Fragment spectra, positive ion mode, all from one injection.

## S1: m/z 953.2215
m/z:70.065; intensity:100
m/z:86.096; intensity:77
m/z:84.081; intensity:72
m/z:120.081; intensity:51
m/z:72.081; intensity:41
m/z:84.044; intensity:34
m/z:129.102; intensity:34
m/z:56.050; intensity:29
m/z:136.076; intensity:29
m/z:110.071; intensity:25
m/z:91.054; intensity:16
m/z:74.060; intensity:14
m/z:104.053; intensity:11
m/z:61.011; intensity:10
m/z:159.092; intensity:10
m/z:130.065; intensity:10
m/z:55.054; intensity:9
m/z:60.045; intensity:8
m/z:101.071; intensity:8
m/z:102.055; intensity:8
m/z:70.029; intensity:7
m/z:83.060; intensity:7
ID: By mass alone: 159.092 C10H11N2+, 136.076 C8H10NO+, 130.065 C9H8N+, 129.102 C6H13N2O+, 120.081 C8H10N+, 110.071 C5H8N3+, 102.055 C4H8NO2+, 101.071 C4H9N2O+, 91.054 C7H7+, 86.096 C5H12N+, 84.081 C5H10N+, 84.044 C4H6NO+, 83.060 C4H7N2+, 74.060 C3H8NO+, 72.081 C4H10N+, 70.065 C4H8N+, 70.029 C3H4NO+, 60.045 C2H6NO+, 56.050 C3H6N+, 55.054 C4H7+. Often a marker: 136.076 (tyrosine immonium), 120.081 (phenylalanine immonium), 110.071 (histidine immonium); isomers are possible. No formula scored well. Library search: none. Eluted at 304 s.

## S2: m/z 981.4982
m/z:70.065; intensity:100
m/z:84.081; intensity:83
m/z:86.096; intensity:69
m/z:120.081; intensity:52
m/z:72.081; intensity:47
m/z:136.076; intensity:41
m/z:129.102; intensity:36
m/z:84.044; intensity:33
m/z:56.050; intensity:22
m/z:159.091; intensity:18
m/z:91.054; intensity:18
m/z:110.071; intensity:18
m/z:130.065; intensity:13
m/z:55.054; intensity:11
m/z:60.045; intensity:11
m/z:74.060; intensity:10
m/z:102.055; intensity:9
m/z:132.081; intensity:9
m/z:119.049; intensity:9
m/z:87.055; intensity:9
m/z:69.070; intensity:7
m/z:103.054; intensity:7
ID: By mass alone: 159.091 C10H11N2+, 136.076 C8H10NO+, 132.081 C9H10N+, 130.065 C9H8N+, 129.102 C6H13N2O+, 120.081 C8H10N+, 110.071 C5H8N3+, 103.054 C8H7+, 102.055 C4H8NO2+, 91.054 C7H7+, 87.055 C3H7N2O+, 86.096 C5H12N+, 84.081 C5H10N+, 84.044 C4H6NO+, 74.060 C3H8NO+, 72.081 C4H10N+, 70.065 C4H8N+, 69.070 C5H9+, 60.045 C2H6NO+, 56.050 C3H6N+, 55.054 C4H7+. Often a marker: 159.091 (tryptophan immonium), 136.076 (tyrosine immonium), 120.081 (phenylalanine immonium); isomers are possible. No formula scored well. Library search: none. Eluted at 299 s.

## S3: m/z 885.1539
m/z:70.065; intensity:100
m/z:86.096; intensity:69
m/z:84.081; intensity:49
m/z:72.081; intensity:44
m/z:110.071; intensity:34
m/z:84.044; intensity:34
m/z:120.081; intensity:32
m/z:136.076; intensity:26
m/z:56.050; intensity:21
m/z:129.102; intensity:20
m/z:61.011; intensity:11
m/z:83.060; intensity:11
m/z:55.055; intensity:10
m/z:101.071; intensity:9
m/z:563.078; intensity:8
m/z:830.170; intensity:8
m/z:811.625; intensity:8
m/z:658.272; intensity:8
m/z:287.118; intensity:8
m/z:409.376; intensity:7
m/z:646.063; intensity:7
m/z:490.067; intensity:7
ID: By mass alone: 136.076 C8H10NO+, 129.102 C6H13N2O+, 120.081 C8H10N+, 110.071 C5H8N3+, 101.071 C4H9N2O+, 86.096 C5H12N+, 84.081 C5H10N+, 84.044 C4H6NO+, 83.060 C4H7N2+, 72.081 C4H10N+, 70.065 C4H8N+, 56.050 C3H6N+, 55.055 C4H7+. Often a marker: 136.076 (tyrosine immonium), 120.081 (phenylalanine immonium), 110.071 (histidine immonium); isomers are possible. No formula scored well. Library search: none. Eluted at 299 s.

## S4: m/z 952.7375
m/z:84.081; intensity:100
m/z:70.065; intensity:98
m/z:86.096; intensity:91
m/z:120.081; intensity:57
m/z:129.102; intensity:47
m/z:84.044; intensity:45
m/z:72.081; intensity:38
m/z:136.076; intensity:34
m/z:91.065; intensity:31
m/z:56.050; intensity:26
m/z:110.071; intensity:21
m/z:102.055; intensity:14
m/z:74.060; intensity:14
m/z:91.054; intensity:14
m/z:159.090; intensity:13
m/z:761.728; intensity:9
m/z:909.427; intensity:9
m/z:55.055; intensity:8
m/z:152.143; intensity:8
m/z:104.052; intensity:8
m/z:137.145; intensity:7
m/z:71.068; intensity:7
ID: By mass alone: 152.143 C10H18N+, 136.076 C8H10NO+, 129.102 C6H13N2O+, 120.081 C8H10N+, 110.071 C5H8N3+, 102.055 C4H8NO2+, 91.054 C7H7+, 86.096 C5H12N+, 84.081 C5H10N+, 84.044 C4H6NO+, 74.060 C3H8NO+, 72.081 C4H10N+, 70.065 C4H8N+, 56.050 C3H6N+, 55.055 C4H7+. Often a marker: 136.076 (tyrosine immonium), 120.081 (phenylalanine immonium), 110.071 (histidine immonium); isomers are possible. No formula scored well. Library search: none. Eluted at 319 s.

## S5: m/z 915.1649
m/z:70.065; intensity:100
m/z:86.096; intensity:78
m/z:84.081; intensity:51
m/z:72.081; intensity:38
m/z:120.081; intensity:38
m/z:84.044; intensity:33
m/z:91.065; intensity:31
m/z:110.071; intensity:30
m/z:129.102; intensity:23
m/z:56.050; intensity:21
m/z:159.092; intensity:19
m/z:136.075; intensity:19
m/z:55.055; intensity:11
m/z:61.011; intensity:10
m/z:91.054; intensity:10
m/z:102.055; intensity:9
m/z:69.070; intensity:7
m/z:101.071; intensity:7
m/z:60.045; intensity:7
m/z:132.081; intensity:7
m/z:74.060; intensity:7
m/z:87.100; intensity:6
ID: By mass alone: 159.092 C10H11N2+, 136.075 C8H10NO+, 129.102 C6H13N2O+, 120.081 C8H10N+, 110.071 C5H8N3+, 102.055 C4H8NO2+, 101.071 C4H9N2O+, 91.054 C7H7+, 86.096 C5H12N+, 84.081 C5H10N+, 84.044 C4H6NO+, 74.060 C3H8NO+, 72.081 C4H10N+, 70.065 C4H8N+, 69.070 C5H9+, 60.045 C2H6NO+, 56.050 C3H6N+, 55.055 C4H7+. Often a marker: 159.092 (tryptophan immonium), 136.075 (tyrosine immonium), 120.081 (phenylalanine immonium); isomers are possible. No formula scored well. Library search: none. Eluted at 304 s.

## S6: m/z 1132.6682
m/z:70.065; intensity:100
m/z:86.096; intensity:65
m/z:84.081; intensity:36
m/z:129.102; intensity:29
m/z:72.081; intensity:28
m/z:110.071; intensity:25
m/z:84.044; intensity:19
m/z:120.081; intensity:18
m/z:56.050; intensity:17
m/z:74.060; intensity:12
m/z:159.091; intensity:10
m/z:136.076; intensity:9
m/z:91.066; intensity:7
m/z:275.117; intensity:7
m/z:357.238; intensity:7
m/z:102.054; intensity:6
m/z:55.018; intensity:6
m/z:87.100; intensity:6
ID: By mass alone: 159.091 C10H11N2+, 136.076 C8H10NO+, 129.102 C6H13N2O+, 120.081 C8H10N+, 110.071 C5H8N3+, 102.054 C4H8NO2+, 86.096 C5H12N+, 84.081 C5H10N+, 84.044 C4H6NO+, 74.060 C3H8NO+, 72.081 C4H10N+, 70.065 C4H8N+, 56.050 C3H6N+, 55.018 C3H3O+. Often a marker: 120.081 (phenylalanine immonium), 110.071 (histidine immonium), 86.096 (leucine or isoleucine immonium); isomers are possible. No formula scored well. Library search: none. Eluted at 303 s.

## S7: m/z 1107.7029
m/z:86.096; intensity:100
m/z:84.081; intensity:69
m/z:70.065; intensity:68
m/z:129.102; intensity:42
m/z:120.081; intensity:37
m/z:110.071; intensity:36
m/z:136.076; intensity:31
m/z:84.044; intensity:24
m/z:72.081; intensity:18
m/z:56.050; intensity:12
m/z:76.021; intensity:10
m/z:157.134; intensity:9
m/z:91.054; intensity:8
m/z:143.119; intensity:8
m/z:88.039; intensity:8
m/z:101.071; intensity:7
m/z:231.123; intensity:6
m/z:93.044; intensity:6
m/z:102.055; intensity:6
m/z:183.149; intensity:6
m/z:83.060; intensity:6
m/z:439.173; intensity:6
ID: By mass alone: 157.134 C8H17N2O+, 136.076 C8H10NO+, 129.102 C6H13N2O+, 120.081 C8H10N+, 110.071 C5H8N3+, 102.055 C4H8NO2+, 101.071 C4H9N2O+, 93.044 C5H5N2+, 91.054 C7H7+, 88.039 C3H6NO2+, 86.096 C5H12N+, 84.081 C5H10N+, 84.044 C4H6NO+, 83.060 C4H7N2+, 72.081 C4H10N+, 70.065 C4H8N+, 56.050 C3H6N+. Often a marker: 136.076 (tyrosine immonium), 120.081 (phenylalanine immonium), 110.071 (histidine immonium); isomers are possible. No formula scored well. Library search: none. Eluted at 343 s.

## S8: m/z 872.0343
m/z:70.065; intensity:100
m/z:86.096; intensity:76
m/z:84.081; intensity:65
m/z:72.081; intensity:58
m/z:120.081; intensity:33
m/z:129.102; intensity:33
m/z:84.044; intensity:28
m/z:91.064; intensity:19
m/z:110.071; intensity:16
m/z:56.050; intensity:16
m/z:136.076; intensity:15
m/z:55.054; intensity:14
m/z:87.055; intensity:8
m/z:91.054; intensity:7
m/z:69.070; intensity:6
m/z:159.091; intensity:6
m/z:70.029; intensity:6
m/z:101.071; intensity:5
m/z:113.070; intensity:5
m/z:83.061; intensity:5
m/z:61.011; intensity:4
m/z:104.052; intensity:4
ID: By mass alone: 159.091 C10H11N2+, 136.076 C8H10NO+, 129.102 C6H13N2O+, 120.081 C8H10N+, 110.071 C5H8N3+, 101.071 C4H9N2O+, 91.054 C7H7+, 87.055 C3H7N2O+, 86.096 C5H12N+, 84.081 C5H10N+, 84.044 C4H6NO+, 72.081 C4H10N+, 70.065 C4H8N+, 70.029 C3H4NO+, 69.070 C5H9+, 56.050 C3H6N+, 55.054 C4H7+. Often a marker: 120.081 (phenylalanine immonium), 110.071 (histidine immonium), 86.096 (leucine or isoleucine immonium); isomers are possible. No formula scored well. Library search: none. Eluted at 298 s.

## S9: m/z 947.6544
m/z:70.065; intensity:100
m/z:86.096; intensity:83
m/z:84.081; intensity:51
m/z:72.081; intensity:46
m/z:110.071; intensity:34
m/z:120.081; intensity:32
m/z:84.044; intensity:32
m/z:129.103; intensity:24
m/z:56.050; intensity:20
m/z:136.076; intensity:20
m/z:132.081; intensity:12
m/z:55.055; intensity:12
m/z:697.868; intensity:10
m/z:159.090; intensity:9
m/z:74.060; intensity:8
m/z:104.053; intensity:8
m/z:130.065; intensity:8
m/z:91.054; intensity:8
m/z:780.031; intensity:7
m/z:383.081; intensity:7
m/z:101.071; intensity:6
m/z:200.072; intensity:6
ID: By mass alone: 132.081 C9H10N+, 130.065 C9H8N+, 129.103 C6H13N2O+, 120.081 C8H10N+, 110.071 C5H8N3+, 101.071 C4H9N2O+, 91.054 C7H7+, 86.096 C5H12N+, 84.081 C5H10N+, 84.044 C4H6NO+, 74.060 C3H8NO+, 72.081 C4H10N+, 70.065 C4H8N+, 56.050 C3H6N+, 55.055 C4H7+. Often a marker: 120.081 (phenylalanine immonium), 110.071 (histidine immonium), 86.096 (leucine or isoleucine immonium); isomers are possible. No formula scored well. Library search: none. Eluted at 306 s.

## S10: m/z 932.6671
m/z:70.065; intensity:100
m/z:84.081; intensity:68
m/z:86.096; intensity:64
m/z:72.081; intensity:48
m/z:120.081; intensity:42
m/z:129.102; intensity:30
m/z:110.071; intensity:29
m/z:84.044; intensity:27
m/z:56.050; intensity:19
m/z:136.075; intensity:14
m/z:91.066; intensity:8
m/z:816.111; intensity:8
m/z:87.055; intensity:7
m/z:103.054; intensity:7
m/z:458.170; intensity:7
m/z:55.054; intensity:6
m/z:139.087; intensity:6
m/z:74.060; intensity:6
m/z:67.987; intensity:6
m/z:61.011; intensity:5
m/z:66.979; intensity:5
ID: By mass alone: 136.075 C8H10NO+, 129.102 C6H13N2O+, 120.081 C8H10N+, 110.071 C5H8N3+, 103.054 C8H7+, 87.055 C3H7N2O+, 86.096 C5H12N+, 84.081 C5H10N+, 84.044 C4H6NO+, 74.060 C3H8NO+, 72.081 C4H10N+, 70.065 C4H8N+, 56.050 C3H6N+, 55.054 C4H7+. Often a marker: 120.081 (phenylalanine immonium), 110.071 (histidine immonium), 86.096 (leucine or isoleucine immonium); isomers are possible. No formula scored well. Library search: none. Eluted at 310 s.

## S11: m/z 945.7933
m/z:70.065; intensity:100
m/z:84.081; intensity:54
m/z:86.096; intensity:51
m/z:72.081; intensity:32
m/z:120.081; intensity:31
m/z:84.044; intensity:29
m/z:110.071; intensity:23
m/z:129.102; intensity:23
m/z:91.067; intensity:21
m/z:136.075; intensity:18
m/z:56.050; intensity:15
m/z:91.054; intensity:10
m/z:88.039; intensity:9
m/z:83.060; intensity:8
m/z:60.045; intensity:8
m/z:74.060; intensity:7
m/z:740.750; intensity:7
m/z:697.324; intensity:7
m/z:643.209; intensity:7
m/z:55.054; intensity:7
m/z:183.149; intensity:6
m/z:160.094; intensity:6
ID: By mass alone: 136.075 C8H10NO+, 129.102 C6H13N2O+, 120.081 C8H10N+, 110.071 C5H8N3+, 91.054 C7H7+, 88.039 C3H6NO2+, 86.096 C5H12N+, 84.081 C5H10N+, 84.044 C4H6NO+, 83.060 C4H7N2+, 74.060 C3H8NO+, 72.081 C4H10N+, 70.065 C4H8N+, 60.045 C2H6NO+, 56.050 C3H6N+, 55.054 C4H7+. Often a marker: 136.075 (tyrosine immonium), 120.081 (phenylalanine immonium), 110.071 (histidine immonium); isomers are possible. No formula scored well. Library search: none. Eluted at 302 s.

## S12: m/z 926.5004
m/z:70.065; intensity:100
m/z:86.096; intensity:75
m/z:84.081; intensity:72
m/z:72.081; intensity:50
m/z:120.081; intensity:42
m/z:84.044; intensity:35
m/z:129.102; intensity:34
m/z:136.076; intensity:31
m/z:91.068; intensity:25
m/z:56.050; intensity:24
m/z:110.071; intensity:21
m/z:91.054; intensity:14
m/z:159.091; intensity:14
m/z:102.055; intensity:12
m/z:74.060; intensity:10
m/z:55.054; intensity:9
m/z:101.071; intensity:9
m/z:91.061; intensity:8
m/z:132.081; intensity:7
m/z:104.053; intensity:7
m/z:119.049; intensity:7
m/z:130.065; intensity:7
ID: By mass alone: 159.091 C10H11N2+, 136.076 C8H10NO+, 132.081 C9H10N+, 130.065 C9H8N+, 129.102 C6H13N2O+, 120.081 C8H10N+, 110.071 C5H8N3+, 102.055 C4H8NO2+, 101.071 C4H9N2O+, 91.054 C7H7+, 86.096 C5H12N+, 84.081 C5H10N+, 84.044 C4H6NO+, 74.060 C3H8NO+, 72.081 C4H10N+, 70.065 C4H8N+, 56.050 C3H6N+, 55.054 C4H7+. Often a marker: 136.076 (tyrosine immonium), 120.081 (phenylalanine immonium), 110.071 (histidine immonium); isomers are possible. No formula scored well. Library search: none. Eluted at 304 s.

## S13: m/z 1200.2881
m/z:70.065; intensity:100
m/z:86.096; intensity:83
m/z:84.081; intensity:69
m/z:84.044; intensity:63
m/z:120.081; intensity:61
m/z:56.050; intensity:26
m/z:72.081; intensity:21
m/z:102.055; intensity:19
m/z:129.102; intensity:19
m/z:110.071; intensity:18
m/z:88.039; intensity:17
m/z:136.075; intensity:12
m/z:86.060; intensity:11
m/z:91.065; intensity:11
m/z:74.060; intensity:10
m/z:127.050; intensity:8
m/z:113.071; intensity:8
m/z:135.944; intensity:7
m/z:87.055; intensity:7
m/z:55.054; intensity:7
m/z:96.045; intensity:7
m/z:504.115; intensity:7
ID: By mass alone: 136.075 C8H10NO+, 129.102 C6H13N2O+, 127.050 C5H7N2O2+, 120.081 C8H10N+, 113.071 C5H9N2O+, 110.071 C5H8N3+, 102.055 C4H8NO2+, 96.045 C5H6NO+, 88.039 C3H6NO2+, 87.055 C3H7N2O+, 86.096 C5H12N+, 86.060 C4H8NO+, 84.081 C5H10N+, 84.044 C4H6NO+, 74.060 C3H8NO+, 72.081 C4H10N+, 70.065 C4H8N+, 56.050 C3H6N+, 55.054 C4H7+. Often a marker: 120.081 (phenylalanine immonium), 110.071 (histidine immonium), 86.096 (leucine or isoleucine immonium); isomers are possible. No formula scored well. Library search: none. Eluted at 317 s.

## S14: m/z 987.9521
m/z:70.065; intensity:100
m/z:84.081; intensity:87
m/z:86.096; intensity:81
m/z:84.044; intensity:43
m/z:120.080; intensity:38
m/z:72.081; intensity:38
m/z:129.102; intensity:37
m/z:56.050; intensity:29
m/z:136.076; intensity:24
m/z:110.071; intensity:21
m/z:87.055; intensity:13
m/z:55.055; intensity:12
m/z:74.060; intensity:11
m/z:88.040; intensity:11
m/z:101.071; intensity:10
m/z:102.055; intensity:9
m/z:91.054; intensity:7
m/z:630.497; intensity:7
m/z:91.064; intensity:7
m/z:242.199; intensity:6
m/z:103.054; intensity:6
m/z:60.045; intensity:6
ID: By mass alone: 136.076 C8H10NO+, 129.102 C6H13N2O+, 120.080 C8H10N+, 110.071 C5H8N3+, 103.054 C8H7+, 102.055 C4H8NO2+, 101.071 C4H9N2O+, 91.054 C7H7+, 88.040 C3H6NO2+, 87.055 C3H7N2O+, 86.096 C5H12N+, 84.081 C5H10N+, 84.044 C4H6NO+, 74.060 C3H8NO+, 72.081 C4H10N+, 70.065 C4H8N+, 60.045 C2H6NO+, 56.050 C3H6N+, 55.055 C4H7+. Often a marker: 136.076 (tyrosine immonium), 120.080 (phenylalanine immonium), 110.071 (histidine immonium); isomers are possible. No formula scored well. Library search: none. Eluted at 308 s.

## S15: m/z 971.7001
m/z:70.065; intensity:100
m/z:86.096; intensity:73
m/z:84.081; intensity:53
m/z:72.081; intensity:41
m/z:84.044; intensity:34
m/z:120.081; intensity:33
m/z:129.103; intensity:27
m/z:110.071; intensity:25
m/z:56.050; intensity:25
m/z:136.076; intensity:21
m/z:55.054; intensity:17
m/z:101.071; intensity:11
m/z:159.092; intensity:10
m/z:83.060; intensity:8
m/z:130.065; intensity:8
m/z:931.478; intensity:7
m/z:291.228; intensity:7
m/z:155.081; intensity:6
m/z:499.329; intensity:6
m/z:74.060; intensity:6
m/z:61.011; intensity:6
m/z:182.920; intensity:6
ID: By mass alone: 159.092 C10H11N2+, 155.081 C7H11N2O2+, 136.076 C8H10NO+, 130.065 C9H8N+, 129.103 C6H13N2O+, 120.081 C8H10N+, 110.071 C5H8N3+, 101.071 C4H9N2O+, 86.096 C5H12N+, 84.081 C5H10N+, 84.044 C4H6NO+, 83.060 C4H7N2+, 74.060 C3H8NO+, 72.081 C4H10N+, 70.065 C4H8N+, 56.050 C3H6N+, 55.054 C4H7+. Often a marker: 136.076 (tyrosine immonium), 120.081 (phenylalanine immonium), 110.071 (histidine immonium); isomers are possible. No formula scored well. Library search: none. Eluted at 305 s.

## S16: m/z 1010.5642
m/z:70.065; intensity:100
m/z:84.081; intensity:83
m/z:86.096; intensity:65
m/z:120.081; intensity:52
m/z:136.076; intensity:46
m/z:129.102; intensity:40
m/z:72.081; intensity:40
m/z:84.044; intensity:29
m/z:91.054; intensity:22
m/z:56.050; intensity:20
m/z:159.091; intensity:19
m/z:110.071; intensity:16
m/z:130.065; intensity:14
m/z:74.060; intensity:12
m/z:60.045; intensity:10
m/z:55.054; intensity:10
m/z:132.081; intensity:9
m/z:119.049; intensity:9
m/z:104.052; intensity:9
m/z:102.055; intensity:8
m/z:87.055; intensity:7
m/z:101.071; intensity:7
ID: By mass alone: 159.091 C10H11N2+, 136.076 C8H10NO+, 132.081 C9H10N+, 130.065 C9H8N+, 129.102 C6H13N2O+, 120.081 C8H10N+, 110.071 C5H8N3+, 102.055 C4H8NO2+, 101.071 C4H9N2O+, 91.054 C7H7+, 87.055 C3H7N2O+, 86.096 C5H12N+, 84.081 C5H10N+, 84.044 C4H6NO+, 74.060 C3H8NO+, 72.081 C4H10N+, 70.065 C4H8N+, 60.045 C2H6NO+, 56.050 C3H6N+, 55.054 C4H7+. Often a marker: 159.091 (tryptophan immonium), 136.076 (tyrosine immonium), 120.081 (phenylalanine immonium); isomers are possible. No formula scored well. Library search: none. Eluted at 300 s.

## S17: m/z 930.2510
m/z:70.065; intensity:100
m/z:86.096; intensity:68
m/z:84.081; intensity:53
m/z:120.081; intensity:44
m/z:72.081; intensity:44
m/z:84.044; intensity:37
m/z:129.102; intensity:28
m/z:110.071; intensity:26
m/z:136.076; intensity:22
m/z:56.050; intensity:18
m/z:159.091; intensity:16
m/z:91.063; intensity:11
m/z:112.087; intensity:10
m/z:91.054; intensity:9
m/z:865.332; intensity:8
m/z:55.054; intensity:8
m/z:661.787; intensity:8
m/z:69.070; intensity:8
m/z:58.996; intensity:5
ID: By mass alone: 159.091 C10H11N2+, 136.076 C8H10NO+, 129.102 C6H13N2O+, 120.081 C8H10N+, 112.087 C5H10N3+, 110.071 C5H8N3+, 91.054 C7H7+, 86.096 C5H12N+, 84.081 C5H10N+, 84.044 C4H6NO+, 72.081 C4H10N+, 70.065 C4H8N+, 69.070 C5H9+, 56.050 C3H6N+, 55.054 C4H7+. Often a marker: 159.091 (tryptophan immonium), 136.076 (tyrosine immonium), 120.081 (phenylalanine immonium); isomers are possible. No formula scored well. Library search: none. Eluted at 304 s.

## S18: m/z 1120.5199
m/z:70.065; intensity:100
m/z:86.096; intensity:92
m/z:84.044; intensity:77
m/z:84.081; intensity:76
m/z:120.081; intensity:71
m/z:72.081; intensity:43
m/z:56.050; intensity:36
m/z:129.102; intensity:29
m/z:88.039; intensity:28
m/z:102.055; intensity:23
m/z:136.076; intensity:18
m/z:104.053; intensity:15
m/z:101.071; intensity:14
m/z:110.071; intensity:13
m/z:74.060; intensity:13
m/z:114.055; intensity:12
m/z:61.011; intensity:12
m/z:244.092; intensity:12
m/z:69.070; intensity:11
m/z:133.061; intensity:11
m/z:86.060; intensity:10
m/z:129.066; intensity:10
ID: By mass alone: 136.076 C8H10NO+, 129.102 C6H13N2O+, 129.066 C5H9N2O2+, 120.081 C8H10N+, 114.055 C5H8NO2+, 110.071 C5H8N3+, 102.055 C4H8NO2+, 101.071 C4H9N2O+, 88.039 C3H6NO2+, 86.096 C5H12N+, 86.060 C4H8NO+, 84.081 C5H10N+, 84.044 C4H6NO+, 74.060 C3H8NO+, 72.081 C4H10N+, 70.065 C4H8N+, 69.070 C5H9+, 56.050 C3H6N+. Often a marker: 136.076 (tyrosine immonium), 120.081 (phenylalanine immonium), 86.096 (leucine or isoleucine immonium); isomers are possible. No formula scored well. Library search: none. Eluted at 310 s.

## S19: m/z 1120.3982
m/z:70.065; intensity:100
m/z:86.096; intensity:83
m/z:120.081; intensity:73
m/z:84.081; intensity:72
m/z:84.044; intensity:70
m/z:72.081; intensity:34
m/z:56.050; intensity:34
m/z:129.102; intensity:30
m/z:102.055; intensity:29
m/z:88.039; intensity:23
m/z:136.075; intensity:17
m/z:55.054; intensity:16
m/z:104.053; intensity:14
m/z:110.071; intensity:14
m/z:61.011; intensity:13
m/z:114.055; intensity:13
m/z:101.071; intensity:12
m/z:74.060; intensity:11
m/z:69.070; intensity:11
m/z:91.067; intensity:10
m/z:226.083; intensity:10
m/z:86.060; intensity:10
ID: By mass alone: 136.075 C8H10NO+, 129.102 C6H13N2O+, 120.081 C8H10N+, 114.055 C5H8NO2+, 110.071 C5H8N3+, 102.055 C4H8NO2+, 101.071 C4H9N2O+, 88.039 C3H6NO2+, 86.096 C5H12N+, 86.060 C4H8NO+, 84.081 C5H10N+, 84.044 C4H6NO+, 74.060 C3H8NO+, 72.081 C4H10N+, 70.065 C4H8N+, 69.070 C5H9+, 56.050 C3H6N+, 55.054 C4H7+. Often a marker: 136.075 (tyrosine immonium), 120.081 (phenylalanine immonium), 86.096 (leucine or isoleucine immonium); isomers are possible. No formula scored well. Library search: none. Eluted at 315 s.

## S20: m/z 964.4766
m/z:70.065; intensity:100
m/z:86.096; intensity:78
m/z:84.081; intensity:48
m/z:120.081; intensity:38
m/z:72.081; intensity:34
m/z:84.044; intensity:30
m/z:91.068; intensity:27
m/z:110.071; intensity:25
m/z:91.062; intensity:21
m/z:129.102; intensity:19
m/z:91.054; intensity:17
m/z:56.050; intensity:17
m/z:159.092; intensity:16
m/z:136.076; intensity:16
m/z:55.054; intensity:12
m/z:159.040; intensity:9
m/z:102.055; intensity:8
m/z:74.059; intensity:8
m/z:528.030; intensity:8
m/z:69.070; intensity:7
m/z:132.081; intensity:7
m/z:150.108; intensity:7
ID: By mass alone: 159.092 C10H11N2+, 136.076 C8H10NO+, 132.081 C9H10N+, 129.102 C6H13N2O+, 120.081 C8H10N+, 110.071 C5H8N3+, 102.055 C4H8NO2+, 91.054 C7H7+, 86.096 C5H12N+, 84.081 C5H10N+, 84.044 C4H6NO+, 74.059 C3H8NO+, 72.081 C4H10N+, 70.065 C4H8N+, 69.070 C5H9+, 56.050 C3H6N+, 55.054 C4H7+. Often a marker: 159.092 (tryptophan immonium), 136.076 (tyrosine immonium), 120.081 (phenylalanine immonium); isomers are possible. No formula scored well. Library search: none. Eluted at 305 s.

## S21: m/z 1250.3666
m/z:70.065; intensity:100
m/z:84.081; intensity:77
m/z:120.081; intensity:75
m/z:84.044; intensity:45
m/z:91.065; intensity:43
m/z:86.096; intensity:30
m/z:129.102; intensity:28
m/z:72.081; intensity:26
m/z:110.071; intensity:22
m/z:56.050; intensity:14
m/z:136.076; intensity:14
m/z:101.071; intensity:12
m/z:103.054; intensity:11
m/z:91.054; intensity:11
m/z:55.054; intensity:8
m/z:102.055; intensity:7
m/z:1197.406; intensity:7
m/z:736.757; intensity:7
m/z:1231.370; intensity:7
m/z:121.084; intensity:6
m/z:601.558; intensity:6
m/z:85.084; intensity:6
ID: By mass alone: 136.076 C8H10NO+, 129.102 C6H13N2O+, 120.081 C8H10N+, 110.071 C5H8N3+, 103.054 C8H7+, 102.055 C4H8NO2+, 101.071 C4H9N2O+, 91.054 C7H7+, 86.096 C5H12N+, 84.081 C5H10N+, 84.044 C4H6NO+, 72.081 C4H10N+, 70.065 C4H8N+, 56.050 C3H6N+, 55.054 C4H7+. Often a marker: 120.081 (phenylalanine immonium), 110.071 (histidine immonium), 86.096 (leucine or isoleucine immonium); isomers are possible. No formula scored well. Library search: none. Eluted at 299 s.

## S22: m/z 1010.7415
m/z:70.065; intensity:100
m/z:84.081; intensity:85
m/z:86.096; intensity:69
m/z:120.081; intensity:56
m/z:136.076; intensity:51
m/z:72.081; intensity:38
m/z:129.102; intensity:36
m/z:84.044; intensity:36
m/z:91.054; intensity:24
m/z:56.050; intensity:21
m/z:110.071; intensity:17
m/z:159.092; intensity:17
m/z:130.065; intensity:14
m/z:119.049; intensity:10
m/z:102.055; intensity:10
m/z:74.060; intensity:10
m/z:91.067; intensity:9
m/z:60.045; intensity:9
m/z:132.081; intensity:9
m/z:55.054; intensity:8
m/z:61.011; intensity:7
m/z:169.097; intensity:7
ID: By mass alone: 169.097 C8H13N2O2+, 159.092 C10H11N2+, 136.076 C8H10NO+, 132.081 C9H10N+, 130.065 C9H8N+, 129.102 C6H13N2O+, 120.081 C8H10N+, 110.071 C5H8N3+, 102.055 C4H8NO2+, 91.054 C7H7+, 86.096 C5H12N+, 84.081 C5H10N+, 84.044 C4H6NO+, 74.060 C3H8NO+, 72.081 C4H10N+, 70.065 C4H8N+, 60.045 C2H6NO+, 56.050 C3H6N+, 55.054 C4H7+. Often a marker: 159.092 (tryptophan immonium), 136.076 (tyrosine immonium), 120.081 (phenylalanine immonium); isomers are possible. No formula scored well. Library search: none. Eluted at 300 s.

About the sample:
Sample origin: Mus musculus
MS platform: Q Exactive
Genotype: wild type
Extract: 70% methanol
Material: cecum
Project: BAAT knockout mouse metabolome
Repository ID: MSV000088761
